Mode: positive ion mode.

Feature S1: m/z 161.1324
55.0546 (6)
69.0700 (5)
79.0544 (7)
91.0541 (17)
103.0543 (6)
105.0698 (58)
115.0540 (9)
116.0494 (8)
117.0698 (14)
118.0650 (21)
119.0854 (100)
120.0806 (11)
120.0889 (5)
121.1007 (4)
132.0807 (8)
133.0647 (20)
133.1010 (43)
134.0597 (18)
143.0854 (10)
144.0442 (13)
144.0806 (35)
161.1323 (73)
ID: Mass differences fit C2H4 to 133.1010, C3H6 to 119.0854, C4H8 to 105.0698. Low-mass fragments fit 133.1010 C10H13+, 119.0854 C9H11+, 117.0698 C9H9+, 105.0698 C8H9+, 103.0543 C8H7+, 91.0541 C7H7+, 79.0544 C6H7+, 69.0700 C5H9+, 55.0546 C4H7+. Possible markers: 91.0541 (benzyl or tropylium). Tentative formulas, best first: C12H17+, score 0.42. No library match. Observed at 2.6 min.

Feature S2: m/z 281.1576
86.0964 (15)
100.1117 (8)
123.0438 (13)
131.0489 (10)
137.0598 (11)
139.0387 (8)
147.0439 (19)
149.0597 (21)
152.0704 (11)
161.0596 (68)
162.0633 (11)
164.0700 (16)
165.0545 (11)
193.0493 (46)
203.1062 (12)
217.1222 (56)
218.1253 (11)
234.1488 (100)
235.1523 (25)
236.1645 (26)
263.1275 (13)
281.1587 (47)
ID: Low-mass fragments fit 137.0598 C8H9O2+, 123.0438 C7H7O2+, 100.1117 C6H14N+, 86.0964 C5H12N+. No formula scored well. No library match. Observed at 2.6 min.

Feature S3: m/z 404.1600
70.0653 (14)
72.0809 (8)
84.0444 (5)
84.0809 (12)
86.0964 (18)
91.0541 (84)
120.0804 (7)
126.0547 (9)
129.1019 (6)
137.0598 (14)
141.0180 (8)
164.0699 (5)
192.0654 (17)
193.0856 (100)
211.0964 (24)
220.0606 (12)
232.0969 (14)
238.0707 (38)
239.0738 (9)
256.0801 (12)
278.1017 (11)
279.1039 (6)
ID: Low-mass fragments fit 137.0598 C8H9O2+, 129.1019 C6H13N2O+, 126.0547 C6H8NO2+, 120.0804 C8H10N+, 91.0541 C7H7+, 86.0964 C5H12N+, 84.0809 C5H10N+, 84.0444 C4H6NO+, 72.0809 C4H10N+, 70.0653 C4H8N+. Possible markers: 91.0541 (benzyl or tropylium), 86.0964 (leucine or isoleucine immonium). No formula scored well. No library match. Observed at 2.6 min.

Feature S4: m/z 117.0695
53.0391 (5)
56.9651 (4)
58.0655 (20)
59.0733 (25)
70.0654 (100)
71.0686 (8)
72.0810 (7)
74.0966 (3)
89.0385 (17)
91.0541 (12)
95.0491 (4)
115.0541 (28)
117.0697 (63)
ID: Mass differences fit C2H4 to 89.0385. Low-mass fragments fit 115.0541 C9H7+, 91.0541 C7H7+, 89.0385 C7H5+. No formula scored well. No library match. Observed at 2.7 min.

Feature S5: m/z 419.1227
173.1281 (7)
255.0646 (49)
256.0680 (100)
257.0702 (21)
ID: Low-mass fragments fit 173.1281 C8H17N2O2+. Tentative formulas, best first: C23H19N2O6+, score 0.58. If right, neutral C23H18N2O6, [M+H]+. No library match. Observed at 2.7 min.

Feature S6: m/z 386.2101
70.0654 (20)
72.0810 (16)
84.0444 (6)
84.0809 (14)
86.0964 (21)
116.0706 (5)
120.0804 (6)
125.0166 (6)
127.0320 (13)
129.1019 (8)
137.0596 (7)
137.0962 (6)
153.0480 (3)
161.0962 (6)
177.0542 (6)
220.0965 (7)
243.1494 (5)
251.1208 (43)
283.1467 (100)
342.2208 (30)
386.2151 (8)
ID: Mass differences fit CO2 to 342.2208. Tentative formulas, best first: C18H32N3O4S+, score 0.63. If right, neutral C18H31N3O4S, [M+H]+. If C18H32N3O4S+: fragments: 342.2208 C17H32N3O2S+, 283.1467 C14H23N2O2S+, 251.1208 C13H19N2OS+, 243.1494 C15H19N2O+, 220.0965 C12H14NO3+, 177.0542 C10H9O3+, 161.0962 C11H13O+, 137.0962 C9H13O+, 137.0596 C8H9O2+, 129.1019 C6H13N2O+, 127.0320 C5H7N2S+, 125.0166 C5H5N2S+, 120.0804 C8H10N+, 116.0706 C5H10NO2+, 86.0964 C5H12N+, 84.0809 C5H10N+, 84.0444 C4H6NO+, 72.0810 C4H10N+, 70.0654 C4H8N+. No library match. Observed at 2.8 min.

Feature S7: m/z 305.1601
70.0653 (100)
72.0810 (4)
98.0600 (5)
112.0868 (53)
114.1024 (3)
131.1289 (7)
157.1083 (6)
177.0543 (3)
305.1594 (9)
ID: Tentative composition C15H21N4O3+. Confidence 0.54. Observed at 2.8 min.
Ranked candidates for C15H20N4O3 [M+H]+: COc1cc(C=CC(=O)NC2CCCN2C(=N)N)ccc1O (in silico): 0.13; something else: 0.87
Fragment ions: 70.0653: C4H8N+; 98.0600: C5H8NO+; 112.0868: C5H10N3+ loss of C10H11NO3; 131.1289: C5H15N4+ loss of C10H6O3; 157.1083: C6H13N4O+ loss of C9H8O2; 305.1594: precursor

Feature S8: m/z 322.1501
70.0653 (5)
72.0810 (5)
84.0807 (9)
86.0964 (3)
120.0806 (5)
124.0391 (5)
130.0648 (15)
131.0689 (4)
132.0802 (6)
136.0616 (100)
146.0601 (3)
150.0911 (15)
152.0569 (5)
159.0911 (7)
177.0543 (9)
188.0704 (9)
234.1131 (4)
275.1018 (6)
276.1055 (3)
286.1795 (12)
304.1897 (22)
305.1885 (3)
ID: Tentative composition C14H20N5O4+. Confidence 0.66. Observed at 2.9 min.
Fragment ions: 70.0653: C4H8N+; 72.0810: C4H10N+; 84.0807: C5H10N+; 120.0806: C8H10N+; 124.0391: C6H6NO2+ loss of C8H14N4O2; 130.0648: C9H8N+ loss of C5H12N4O4; 132.0802: C9H10N+ loss of C5H10N4O4; 136.0616: C5H6N5+ loss of C9H14O4; 150.0911: C9H12NO+ loss of C5H8N4O3; 152.0569: C5H6N5O+ loss of C9H14O3; 159.0911: C10H11N2+ loss of C4H9N3O4; 177.0543: C10H9O3+ loss of C4H11N5O; 188.0704: C11H10NO2+ loss of C3H10N4O2

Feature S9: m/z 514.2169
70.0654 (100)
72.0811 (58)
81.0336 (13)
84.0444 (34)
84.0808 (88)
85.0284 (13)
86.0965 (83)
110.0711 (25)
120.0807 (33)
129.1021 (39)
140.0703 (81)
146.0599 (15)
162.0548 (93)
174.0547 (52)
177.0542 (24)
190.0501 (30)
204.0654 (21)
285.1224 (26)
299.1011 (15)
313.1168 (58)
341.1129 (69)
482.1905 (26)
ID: Mass differences fit CH4O to 482.1905. Low-mass fragments fit 140.0703 C7H10NO2+, 129.1021 C6H13N2O+, 120.0807 C8H10N+, 110.0711 C5H8N3+, 86.0965 C5H12N+, 85.0284 C4H5O2+, 84.0808 C5H10N+, 84.0444 C4H6NO+, 81.0336 C5H5O+, 72.0811 C4H10N+, 70.0654 C4H8N+. Possible markers: 120.0807 (phenylalanine immonium), 110.0711 (histidine immonium), 86.0965 (leucine or isoleucine immonium). Tentative formulas, best first: C26H32N3O8+, score 0.21. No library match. Observed at 2.9 min.

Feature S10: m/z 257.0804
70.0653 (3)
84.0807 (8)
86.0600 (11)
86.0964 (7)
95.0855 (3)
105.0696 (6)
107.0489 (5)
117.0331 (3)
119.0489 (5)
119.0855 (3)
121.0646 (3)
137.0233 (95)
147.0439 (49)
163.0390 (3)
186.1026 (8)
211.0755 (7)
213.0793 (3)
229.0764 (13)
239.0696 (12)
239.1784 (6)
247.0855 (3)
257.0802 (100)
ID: Likely isoliquiritigenin, O=C(C=Cc1ccc(O)cc1)c1ccc(O)cc1O or a close isomer (C15H12O4, [M+H]+). Class: Linear 1,3-diarylpropanoids. Confidence 0.82. Observed at 3.0 min.
Ranked candidates for C15H12O4 [M+H]+: isoliquiritigenin, O=C(C=Cc1ccc(O)cc1)c1ccc(O)cc1O: 0.40; Liquiritigenin, O=C1CC(c2ccc(O)cc2)Oc2cc(O)ccc21: 0.12; something else: 0.48
Fragment ions: 105.0696: C8H9+ loss of C7H4O4; 107.0489: C7H7O+ loss of C8H6O3; 119.0489: C8H7O+ loss of C7H6O3; 137.0233: C7H5O3+ loss of C8H8O; 147.0439: C9H7O2+ loss of C6H6O2; 211.0755: C14H11O2+ loss of CH2O2; 239.0696: C15H11O3+ loss of H2O; 257.0802: precursor

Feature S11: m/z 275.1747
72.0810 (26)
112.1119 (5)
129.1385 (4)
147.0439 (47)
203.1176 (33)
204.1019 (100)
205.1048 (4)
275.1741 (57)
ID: Tentative composition C16H23N2O2+. Confidence 0.79. Observed at 3.0 min.
Fragment ions: 72.0810: C4H10N+; 112.1119: C7H14N+ loss of C9H9NO2; 147.0439: C9H7O2+ loss of C7H16N2; 203.1176: C12H15N2O+ loss of C4H8O; 204.1019: C12H14NO2+ loss of C4H9N; 275.1741: precursor

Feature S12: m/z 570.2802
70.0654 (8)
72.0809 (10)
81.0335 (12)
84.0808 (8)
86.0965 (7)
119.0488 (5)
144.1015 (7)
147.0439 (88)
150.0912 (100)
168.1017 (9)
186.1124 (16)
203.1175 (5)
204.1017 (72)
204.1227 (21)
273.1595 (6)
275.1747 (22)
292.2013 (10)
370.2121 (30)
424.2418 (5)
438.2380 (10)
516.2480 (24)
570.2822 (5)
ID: Likely formula C30H39N3O8 ([M+H]+, ion C30H40N3O8+). Confidence 0.74. Observed at 3.0 min.
Fragment ions: 70.0654: C4H8N+; 72.0809: C4H10N+; 81.0335: C5H5O+; 84.0808: C5H10N+; 86.0965: C5H12N+; 119.0488: C8H7O+; 144.1015: C7H14NO2+; 147.0439: C9H7O2+; 150.0912: C9H12NO+; 168.1017: C9H14NO2+; 186.1124: C9H16NO3+; 203.1175: C12H15N2O+; 204.1017: C12H14NO2+; 204.1227: C9H18NO4+; 273.1595: C16H21N2O2+; 275.1747: C16H23N2O2+; 292.2013: C16H26N3O2+; 370.2121: C21H28N3O3+; 438.2380: C25H32N3O4+ loss of C5H8O4; 516.2480: C30H34N3O5+ loss of 3 H2O; 570.2822: precursor

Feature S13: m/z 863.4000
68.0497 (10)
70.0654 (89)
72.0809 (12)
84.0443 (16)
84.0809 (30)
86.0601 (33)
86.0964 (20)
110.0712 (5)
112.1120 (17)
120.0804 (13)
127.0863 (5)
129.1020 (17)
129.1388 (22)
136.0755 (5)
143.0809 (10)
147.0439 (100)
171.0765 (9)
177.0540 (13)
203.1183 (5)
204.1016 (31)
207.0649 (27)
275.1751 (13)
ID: Low-mass fragments fit 171.0765 C7H11N2O3+, 143.0809 C6H11N2O2+, 129.1388 C7H17N2+, 129.1020 C6H13N2O+, 120.0804 C8H10N+, 112.1120 C7H14N+, 86.0964 C5H12N+, 86.0601 C4H8NO+, 84.0809 C5H10N+, 84.0443 C4H6NO+, 72.0809 C4H10N+, 70.0654 C4H8N+, 68.0497 C4H6N+. Possible markers: 86.0964 (leucine or isoleucine immonium), 84.0809 (lysine or pipecolate immonium), 84.0443 (glutamate or glutamine fragment). No formula scored well. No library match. Observed at 3.0 min.

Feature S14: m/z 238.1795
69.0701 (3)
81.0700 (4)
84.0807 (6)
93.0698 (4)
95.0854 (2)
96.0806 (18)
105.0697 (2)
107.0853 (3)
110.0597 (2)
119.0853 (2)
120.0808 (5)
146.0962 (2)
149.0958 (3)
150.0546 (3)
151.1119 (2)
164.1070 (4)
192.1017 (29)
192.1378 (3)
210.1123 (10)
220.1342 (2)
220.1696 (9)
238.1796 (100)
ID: Composition C14H24NO2+; not identified further. Confidence 0.98. Observed at 3.1 min.
Fragment ions: 69.0701: C5H9+ loss of C9H15NO2; 81.0700: C6H9+ loss of C8H15NO2; 84.0807: C5H10N+ loss of C9H14O2; 93.0698: C7H9+ loss of C7H15NO2; 95.0854: C7H11+ loss of C7H13NO2; 96.0806: C6H10N+ loss of C8H14O2; 105.0697: C8H9+ loss of C6H15NO2; 107.0853: C8H11+ loss of C6H13NO2; 110.0597: C6H8NO+ loss of C8H16O; 119.0853: C9H11+ loss of C5H13NO2; 120.0808: C8H10N+ loss of C6H14O2; 149.0958: C10H13O+ loss of C4H11NO; 151.1119: C10H15O+ loss of C4H9NO; 164.1070: C10H14NO+ loss of C4H10O; 192.1378: C12H18NO+ loss of C2H6O; 220.1696: C14H22NO+ loss of H2O; 238.1796: precursor

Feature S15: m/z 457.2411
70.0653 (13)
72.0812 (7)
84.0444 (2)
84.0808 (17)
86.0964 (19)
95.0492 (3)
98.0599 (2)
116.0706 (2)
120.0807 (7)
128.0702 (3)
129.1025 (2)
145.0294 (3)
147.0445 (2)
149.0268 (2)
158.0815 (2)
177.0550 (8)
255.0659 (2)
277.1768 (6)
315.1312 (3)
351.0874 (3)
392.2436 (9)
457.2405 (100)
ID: Low-mass fragments fit 158.0815 C7H12NO3+, 129.1025 C6H13N2O+, 128.0702 C6H10NO2+, 120.0807 C8H10N+, 116.0706 C5H10NO2+, 98.0599 C5H8NO+, 95.0492 C6H7O+, 86.0964 C5H12N+, 84.0808 C5H10N+, 84.0444 C4H6NO+, 72.0812 C4H10N+, 70.0653 C4H8N+. Possible markers: 120.0807 (phenylalanine immonium), 86.0964 (leucine or isoleucine immonium), 84.0808 (lysine or pipecolate immonium). No formula scored well. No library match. Observed at 3.1 min.

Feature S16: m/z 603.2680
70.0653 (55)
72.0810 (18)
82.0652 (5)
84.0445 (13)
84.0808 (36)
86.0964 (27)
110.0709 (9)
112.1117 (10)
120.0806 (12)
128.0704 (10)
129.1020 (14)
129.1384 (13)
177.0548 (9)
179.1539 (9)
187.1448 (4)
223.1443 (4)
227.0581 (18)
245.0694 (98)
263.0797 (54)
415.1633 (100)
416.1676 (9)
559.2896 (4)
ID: Low-mass fragments fit 129.1384 C7H17N2+, 129.1020 C6H13N2O+, 128.0704 C6H10NO2+, 120.0806 C8H10N+, 112.1117 C7H14N+, 110.0709 C5H8N3+, 86.0964 C5H12N+, 84.0808 C5H10N+, 84.0445 C4H6NO+, 82.0652 C5H8N+, 72.0810 C4H10N+, 70.0653 C4H8N+. Possible markers: 84.0808 (lysine or pipecolate immonium), 70.0653 (proline immonium). No formula scored well. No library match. Observed at 3.3 min.

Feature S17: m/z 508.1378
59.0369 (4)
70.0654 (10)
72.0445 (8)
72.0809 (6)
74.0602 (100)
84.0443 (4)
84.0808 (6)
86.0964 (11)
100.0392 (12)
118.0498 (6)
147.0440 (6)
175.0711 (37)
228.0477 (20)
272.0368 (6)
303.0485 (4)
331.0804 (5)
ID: Low-mass fragments fit 118.0498 C4H8NO3+, 100.0392 C4H6NO2+, 86.0964 C5H12N+, 84.0808 C5H10N+, 74.0602 C3H8NO+, 72.0809 C4H10N+, 72.0445 C3H6NO+, 70.0654 C4H8N+. Tentative formulas, best first: C22H26N3O9S+, score 0.30. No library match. Observed at 3.3 min.

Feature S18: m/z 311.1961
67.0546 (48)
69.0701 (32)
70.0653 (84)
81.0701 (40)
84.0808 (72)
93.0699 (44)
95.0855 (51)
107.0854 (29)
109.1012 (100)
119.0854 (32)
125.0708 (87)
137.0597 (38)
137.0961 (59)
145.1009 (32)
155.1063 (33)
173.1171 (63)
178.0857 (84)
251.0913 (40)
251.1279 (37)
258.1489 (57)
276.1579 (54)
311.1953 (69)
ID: Tentative composition C16H27N2O4+. This ion alone may not settle the call. Confidence 0.86. Observed at 3.3 min.
Fragment ions: 67.0546: C5H7+; 69.0701: C5H9+; 70.0653: C4H8N+; 81.0701: C6H9+; 84.0808: C5H10N+; 93.0699: C7H9+; 95.0855: C7H11+; 107.0854: C8H11+; 109.1012: C8H13+; 119.0854: C9H11+ loss of C7H16N2O4; 125.0708: C6H9N2O+ loss of C10H18O3; 137.0597: C8H9O2+ loss of C8H18N2O2; 137.0961: C9H13O+ loss of C7H14N2O3; 145.1009: C11H13+ loss of C5H14N2O4; 155.1063: C9H15O2+ loss of C7H12N2O2; 173.1171: C9H17O3+ loss of C7H10N2O; 178.0857: C10H12NO2+ loss of C6H15NO2; 251.1279: C14H19O4+ loss of C2H8N2; 258.1489: C16H20NO2+ loss of 2 H2O + NH3; 311.1953: precursor

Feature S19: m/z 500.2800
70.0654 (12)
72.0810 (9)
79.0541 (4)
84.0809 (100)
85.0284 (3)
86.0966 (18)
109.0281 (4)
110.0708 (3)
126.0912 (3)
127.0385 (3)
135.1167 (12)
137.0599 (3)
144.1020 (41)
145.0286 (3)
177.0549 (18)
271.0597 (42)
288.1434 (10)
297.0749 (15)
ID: Low-mass fragments fit 144.1020 C7H14NO2+, 135.1167 C10H15+, 86.0966 C5H12N+, 84.0809 C5H10N+, 72.0810 C4H10N+, 70.0654 C4H8N+. Possible markers: 86.0966 (leucine or isoleucine immonium), 84.0809 (lysine or pipecolate immonium). No formula scored well. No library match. Observed at 3.4 min.

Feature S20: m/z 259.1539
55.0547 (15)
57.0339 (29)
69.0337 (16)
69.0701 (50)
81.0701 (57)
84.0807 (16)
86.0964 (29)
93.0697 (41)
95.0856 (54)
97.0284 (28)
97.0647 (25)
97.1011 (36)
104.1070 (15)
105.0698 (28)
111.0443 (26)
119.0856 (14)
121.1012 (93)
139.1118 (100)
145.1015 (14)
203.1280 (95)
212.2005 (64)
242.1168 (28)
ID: Mass differences fit C6H10O5 to 97.1011. Low-mass fragments fit 139.1118 C9H15O+, 121.1012 C9H13+, 111.0443 C6H7O2+, 104.1070 C5H14NO+, 97.1011 C7H13+, 97.0647 C6H9O+, 97.0284 C5H5O2+, 95.0856 C7H11+, 93.0697 C7H9+, 86.0964 C5H12N+, 84.0807 C5H10N+, 81.0701 C6H9+, 69.0701 C5H9+, 69.0337 C4H5O+, 57.0339 C3H5O+, 55.0547 C4H7+. Possible markers: 104.1070 (choline), 86.0964 (leucine or isoleucine immonium), 84.0807 (lysine or pipecolate immonium). No formula scored well. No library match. Observed at 3.6 min.

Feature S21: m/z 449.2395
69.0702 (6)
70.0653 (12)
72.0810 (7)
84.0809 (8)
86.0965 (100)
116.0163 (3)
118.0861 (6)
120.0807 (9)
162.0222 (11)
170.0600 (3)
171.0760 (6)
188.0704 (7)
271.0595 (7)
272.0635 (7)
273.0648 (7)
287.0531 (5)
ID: Likely formula C22H32N4O6 ([M+H]+, ion C22H33N4O6+). This ion alone may not settle the call. Confidence 0.85. Observed at 3.6 min.
Fragment ions: 69.0702: C5H9+; 70.0653: C4H8N+; 72.0810: C4H10N+; 84.0809: C5H10N+; 86.0965: C5H12N+; 118.0861: C5H12NO2+; 120.0807: C8H10N+; 171.0760: C7H11N2O3+; 188.0704: C11H10NO2+

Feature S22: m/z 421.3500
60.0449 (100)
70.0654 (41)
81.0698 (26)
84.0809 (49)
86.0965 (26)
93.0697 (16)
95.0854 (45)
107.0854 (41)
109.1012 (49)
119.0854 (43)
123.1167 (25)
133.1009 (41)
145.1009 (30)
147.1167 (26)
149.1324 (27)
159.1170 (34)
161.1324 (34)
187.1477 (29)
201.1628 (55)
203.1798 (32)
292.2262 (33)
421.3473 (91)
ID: Low-mass fragments fit 161.1324 C12H17+, 159.1170 C12H15+, 149.1324 C11H17+, 147.1167 C11H15+, 145.1009 C11H13+, 133.1009 C10H13+, 123.1167 C9H15+, 119.0854 C9H11+, 109.1012 C8H13+, 107.0854 C8H11+, 95.0854 C7H11+, 93.0697 C7H9+, 86.0965 C5H12N+, 84.0809 C5H10N+, 81.0698 C6H9+, 70.0654 C4H8N+, 60.0449 C2H6NO+. Possible markers: 86.0965 (leucine or isoleucine immonium), 84.0809 (lysine or pipecolate immonium), 70.0654 (proline immonium). No formula scored well. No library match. Observed at 3.6 min.

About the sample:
Source given for the study: C57BL/6N
Mass spectrometer: Q Exactive
Extract: methanol-water (1:1)
Time: necropsy
Material: control food
Latitude and longitude as deposited: 42.06 N, 87.67 W
Method: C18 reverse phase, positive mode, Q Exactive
Study: ONR Primary - Stool
Repository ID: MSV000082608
